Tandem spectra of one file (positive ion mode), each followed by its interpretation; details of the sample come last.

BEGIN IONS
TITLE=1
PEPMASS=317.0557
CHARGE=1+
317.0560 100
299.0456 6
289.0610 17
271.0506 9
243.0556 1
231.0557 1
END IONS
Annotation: Precursor loses H2O to 299.0456, CO to 289.0610, CH2O2 to 271.0506. Candidate ion formulas, none certain: C13H14N2NaO4S+ 0.52. Top candidate: [M+Na]+ of C13H14N2O4S. RT = 2.2 min

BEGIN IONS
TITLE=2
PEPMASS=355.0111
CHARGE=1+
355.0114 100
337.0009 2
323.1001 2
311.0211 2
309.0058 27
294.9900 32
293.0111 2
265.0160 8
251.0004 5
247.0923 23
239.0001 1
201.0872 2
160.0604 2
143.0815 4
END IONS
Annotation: Precursor loses CH2O2 to 309.0058, C2H4O2 to 294.9900. By mass alone: 143.0815 C6H11N2O2+. RT = 2.3 min

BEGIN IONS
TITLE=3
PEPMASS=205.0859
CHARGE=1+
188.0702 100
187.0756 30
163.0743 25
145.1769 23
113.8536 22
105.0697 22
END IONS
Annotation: Precursor loses H2O to 187.0756. By mass alone: 105.0697 C8H9+. RT = 2.3 min

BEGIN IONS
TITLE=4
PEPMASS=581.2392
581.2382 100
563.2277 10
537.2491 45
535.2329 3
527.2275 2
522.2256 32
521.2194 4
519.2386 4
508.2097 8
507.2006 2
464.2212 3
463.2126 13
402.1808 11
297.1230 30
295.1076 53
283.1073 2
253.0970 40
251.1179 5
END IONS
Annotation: Precursor loses CO2 to 537.2491. Ion C33H33N4O6+, likely [M+H]+ of C33H32N4O6; structure open. Likely class: Tetrapyrroles and derivatives. RT = 2.4 min

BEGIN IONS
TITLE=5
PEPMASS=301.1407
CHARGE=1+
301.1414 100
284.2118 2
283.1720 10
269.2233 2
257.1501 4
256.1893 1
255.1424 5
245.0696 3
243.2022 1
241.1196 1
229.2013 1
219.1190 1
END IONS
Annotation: Tentative composition C16H22NaO4+. This ion alone may not settle the call. RT = 2.5 min

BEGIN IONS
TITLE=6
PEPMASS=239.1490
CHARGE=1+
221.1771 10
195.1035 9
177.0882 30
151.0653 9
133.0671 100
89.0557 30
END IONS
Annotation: Ion formula C10H23O6+; adduct and structure open. A better scan would help confirm this. Much of the strong signal is not assigned to this ion. RT = 2.5 min

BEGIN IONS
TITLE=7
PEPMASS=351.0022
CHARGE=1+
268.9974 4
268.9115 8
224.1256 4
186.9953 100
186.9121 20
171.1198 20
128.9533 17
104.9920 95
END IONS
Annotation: Probably not a sample metabolite as such: salt cluster ion, C8H12O8Na5+. RT = 2.7 min

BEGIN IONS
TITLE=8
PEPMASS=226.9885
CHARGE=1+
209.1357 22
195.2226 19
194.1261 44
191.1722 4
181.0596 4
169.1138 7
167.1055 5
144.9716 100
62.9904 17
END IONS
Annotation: Probably not a sample metabolite as such: salt cluster ion, C4H7O5Na4+. A better scan would help confirm this. RT = 2.7 min

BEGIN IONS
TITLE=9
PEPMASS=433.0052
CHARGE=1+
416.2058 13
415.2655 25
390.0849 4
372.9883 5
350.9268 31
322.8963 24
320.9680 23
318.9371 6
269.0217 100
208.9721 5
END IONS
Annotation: Probably not a sample metabolite as such: salt cluster ion, C10H15O10Na6+. A better scan would help confirm this. RT = 2.7 min

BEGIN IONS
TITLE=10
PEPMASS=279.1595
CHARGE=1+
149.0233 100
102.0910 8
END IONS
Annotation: Ion C16H23O4+, likely [M+H]+ of C16H22O4; structure open. Likely class: Benzene and substituted derivatives. RT = 2.7 min.
Structure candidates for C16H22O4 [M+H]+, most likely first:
Dibutyl phthalate, CCCCOC(=O)c1ccccc1C(=O)OCCCC 30%
Diisobutyl phthalate, CC(C)COC(=O)c1ccccc1C(=O)OCC(C)C 11%
MEHP, CCCCC(CC)COC(=O)c1ccccc1C(=O)O 7%
Octyl hydrogen phthalate, CCCCCCCCOC(=O)c1ccccc1C(=O)O 5%
other 47%

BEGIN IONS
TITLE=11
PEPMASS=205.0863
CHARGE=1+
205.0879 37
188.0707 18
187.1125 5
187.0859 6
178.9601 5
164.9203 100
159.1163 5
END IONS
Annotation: Reads as inorganic or metal-containing ion. A better scan would help confirm this. RT = 2.8 min

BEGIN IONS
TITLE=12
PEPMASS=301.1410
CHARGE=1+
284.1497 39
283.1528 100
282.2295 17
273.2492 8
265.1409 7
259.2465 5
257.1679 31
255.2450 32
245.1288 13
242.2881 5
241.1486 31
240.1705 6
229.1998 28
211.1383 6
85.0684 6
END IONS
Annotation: Tentative composition C16H22NaO4+. This ion alone may not settle the call. RT = 2.9 min

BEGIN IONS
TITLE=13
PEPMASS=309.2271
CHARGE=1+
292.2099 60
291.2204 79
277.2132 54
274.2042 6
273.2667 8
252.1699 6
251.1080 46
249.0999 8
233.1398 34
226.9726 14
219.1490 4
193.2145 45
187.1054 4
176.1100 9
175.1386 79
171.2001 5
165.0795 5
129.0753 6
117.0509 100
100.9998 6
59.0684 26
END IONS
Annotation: Tentative composition C15H33O6+. A better scan would help confirm this. Much of the strong signal is not assigned to this ion. RT = 3.0 min

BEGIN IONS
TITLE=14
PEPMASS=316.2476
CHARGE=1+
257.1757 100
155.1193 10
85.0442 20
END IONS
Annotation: Precursor loses C3H9N to 257.1757. Ion formula C17H34NO4+; adduct and structure open. RT = 3.3 min

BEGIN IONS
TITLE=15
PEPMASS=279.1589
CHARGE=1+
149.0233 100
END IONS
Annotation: Ion C16H23O4+, likely [M+H]+ of C16H22O4; structure open. Likely class: Benzene and substituted derivatives. RT = 3.7 min.
Structure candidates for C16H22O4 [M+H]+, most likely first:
Dibutyl phthalate, CCCCOC(=O)c1ccccc1C(=O)OCCCC 30%
Diisobutyl phthalate, CC(C)COC(=O)c1ccccc1C(=O)OCC(C)C 7%
MEHP, CCCCC(CC)COC(=O)c1ccccc1C(=O)O 5%
other 58%

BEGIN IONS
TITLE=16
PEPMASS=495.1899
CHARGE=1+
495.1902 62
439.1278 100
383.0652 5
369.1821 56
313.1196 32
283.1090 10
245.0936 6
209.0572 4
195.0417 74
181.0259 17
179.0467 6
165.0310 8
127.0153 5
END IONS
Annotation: Precursor loses C4H8 to 439.1278. Candidate ion formulas, none certain: C21H37O9P2+ 0.80. Top candidate: [M+H]+ of C21H36O9P2. RT = 4.4 min

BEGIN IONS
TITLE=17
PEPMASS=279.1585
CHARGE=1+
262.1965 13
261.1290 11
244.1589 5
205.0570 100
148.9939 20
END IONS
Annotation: Ion formula C16H23O4+; adduct and structure open. A better scan would help confirm this. Much of the strong signal is not assigned to this ion. RT = 4.5 min

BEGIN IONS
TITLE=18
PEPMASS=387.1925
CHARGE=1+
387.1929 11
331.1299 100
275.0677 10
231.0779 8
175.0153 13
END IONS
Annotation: Precursor loses C4H8 to 331.1299. Candidate ion formulas, none certain: C19H32O6P+ 0.40. RT = 4.5 min

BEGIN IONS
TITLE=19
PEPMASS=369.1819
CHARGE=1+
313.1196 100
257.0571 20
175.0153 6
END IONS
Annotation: Precursor loses C4H8 to 313.1196. Candidate ion formulas, none certain: C19H30O5P+ 0.57. Top candidate: [M+H]+ of C19H29O5P. RT = 4.8 min

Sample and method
Organism or sample type: Homo sapiens
Study design: Plasma lipidomics of two patient cohorts sampled before and one hour after an intervention: exercise treadmill testing or a planned myocardial infarction. Each patient serves as their own control.
Method: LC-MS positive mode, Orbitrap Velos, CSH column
Material: plasma
Extract: modified Folch chloroform/methanol
Data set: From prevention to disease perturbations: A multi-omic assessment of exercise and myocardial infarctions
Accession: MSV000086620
